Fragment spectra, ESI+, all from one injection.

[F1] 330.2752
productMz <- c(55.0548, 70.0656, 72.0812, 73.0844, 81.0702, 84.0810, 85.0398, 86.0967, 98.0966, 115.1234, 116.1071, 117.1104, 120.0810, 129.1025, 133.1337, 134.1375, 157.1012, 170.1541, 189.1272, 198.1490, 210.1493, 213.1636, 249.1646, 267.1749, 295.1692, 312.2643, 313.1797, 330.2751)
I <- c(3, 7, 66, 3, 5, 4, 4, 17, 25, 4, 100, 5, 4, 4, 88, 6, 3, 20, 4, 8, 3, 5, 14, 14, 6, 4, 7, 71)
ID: Ion C17H36N3O3+, likely [M+H]+ of C17H35N3O3; structure open. Observed at 147 s.
Fragment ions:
330.2751 C17H36N3O3+ (precursor)
312.2643 C17H34N3O2+
198.1490 C11H20NO2+
170.1541 C10H20NO+
133.1337 C6H17N2O+
116.1071 C6H14NO+
98.0966 C6H12N+
86.0967 C5H12N+
85.0398 C3H5N2O+
81.0702 C6H9+
72.0812 C4H10N+
70.0656 C4H8N+

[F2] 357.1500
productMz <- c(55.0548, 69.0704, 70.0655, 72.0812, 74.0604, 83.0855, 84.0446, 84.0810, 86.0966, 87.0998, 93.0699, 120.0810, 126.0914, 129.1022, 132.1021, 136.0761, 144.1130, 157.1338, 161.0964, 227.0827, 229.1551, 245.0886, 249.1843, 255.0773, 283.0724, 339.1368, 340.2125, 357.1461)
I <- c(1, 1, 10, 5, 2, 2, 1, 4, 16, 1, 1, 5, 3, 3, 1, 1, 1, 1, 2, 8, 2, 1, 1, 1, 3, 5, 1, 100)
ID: Small ions: 120.0810 C8H10N+, 86.0966 C5H12N+, 84.0810 C5H10N+, 84.0446 C4H6NO+, 83.0855 C6H11+, 74.0604 C3H8NO+, 72.0812 C4H10N+, 70.0655 C4H8N+, 55.0548 C4H7+. Formula candidates: C16H25N2O5S+ 0.08. Observed at 148 s.

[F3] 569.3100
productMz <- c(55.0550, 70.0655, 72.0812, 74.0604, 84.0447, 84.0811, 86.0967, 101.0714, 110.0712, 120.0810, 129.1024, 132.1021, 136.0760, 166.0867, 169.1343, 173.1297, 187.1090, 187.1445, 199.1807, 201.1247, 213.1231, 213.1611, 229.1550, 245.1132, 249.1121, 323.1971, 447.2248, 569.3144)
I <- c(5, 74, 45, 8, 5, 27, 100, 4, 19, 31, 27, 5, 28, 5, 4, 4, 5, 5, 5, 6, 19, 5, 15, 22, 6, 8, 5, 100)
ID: Small ions: 120.0810 C8H10N+, 86.0967 C5H12N+, 84.0811 C5H10N+, 84.0447 C4H6NO+, 74.0604 C3H8NO+, 72.0812 C4H10N+, 70.0655 C4H8N+, 55.0550 C4H7+. Observed at 147 s.

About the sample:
Organism or sample type: Rattus norvegicus
Acquired on: Q Exactive
Study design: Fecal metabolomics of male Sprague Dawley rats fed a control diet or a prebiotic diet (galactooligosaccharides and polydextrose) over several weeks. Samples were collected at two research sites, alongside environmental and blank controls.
Material: feces
Dataset: ONR RatStudy
Tags: Sleep Deprivation
